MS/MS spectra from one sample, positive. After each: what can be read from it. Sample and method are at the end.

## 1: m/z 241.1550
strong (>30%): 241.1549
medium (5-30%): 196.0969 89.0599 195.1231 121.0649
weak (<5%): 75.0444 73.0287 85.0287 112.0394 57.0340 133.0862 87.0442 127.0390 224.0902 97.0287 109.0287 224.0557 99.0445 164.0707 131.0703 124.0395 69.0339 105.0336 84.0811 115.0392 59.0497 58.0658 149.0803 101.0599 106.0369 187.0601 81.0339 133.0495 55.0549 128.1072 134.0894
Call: Mass differences fit C2H7N to 196.0969. Fragments with one fitting formula: 115.0392 C5H7O3+, 112.0394 C5H6NO2+, 89.0599 C4H9O2+, 87.0442 C4H7O2+, 85.0287 C4H5O2+, 84.0811 C5H10N+, 75.0444 C3H7O2+, 73.0287 C3H5O2+, 59.0497 C3H7O+, 58.0658 C3H8N+, 57.0340 C3H5O+, 55.0549 C4H7+. Commonly read as 89.0599 (polyethylene glycol unit), 84.0811 (lysine or pipecolate immonium), though other structures fit. No formula scored well. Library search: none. RT = 0.4 min

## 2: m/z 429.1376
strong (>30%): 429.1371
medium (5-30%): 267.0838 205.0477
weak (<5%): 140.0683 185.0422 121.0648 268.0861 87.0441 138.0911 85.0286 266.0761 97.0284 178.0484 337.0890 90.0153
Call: Tentatively COc1cc(C(O)C(O)CO)cc(OC)c1OC1OC(CO)C(O)C(O)C1O or a related isomer (C17H26O11, [M+Na]+). RT = 0.4 min.
Structure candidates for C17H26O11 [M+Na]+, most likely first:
  0.67 COc1cc(C(O)C(O)CO)cc(OC)c1OC1OC(CO)C(O)C(O)C1O
  0.33 none of these
Peak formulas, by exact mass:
  429.1371 C17H26NaO11+ (precursor)
  267.0838 C11H16NaO6+ (C6H10O5 lost)
  205.0477 C9H10NaO4+
  185.0422 C6H10NaO5+
  121.0648 C8H9O+
  97.0284 C5H5O2+
  87.0441 C4H7O2+
  85.0286 C4H5O2+

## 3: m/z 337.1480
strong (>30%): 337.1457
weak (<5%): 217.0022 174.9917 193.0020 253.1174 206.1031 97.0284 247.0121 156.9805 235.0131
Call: Composition C12H26NaO9+; not identified further. Another ion of the same compound would help confirm this. RT = 0.4 min

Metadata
Species: Homo sapiens
Mass spectrometer: Q Exactive
Extract: ethanol-water (9:1)
Time: day 8
Method: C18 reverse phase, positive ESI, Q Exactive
Material: feces
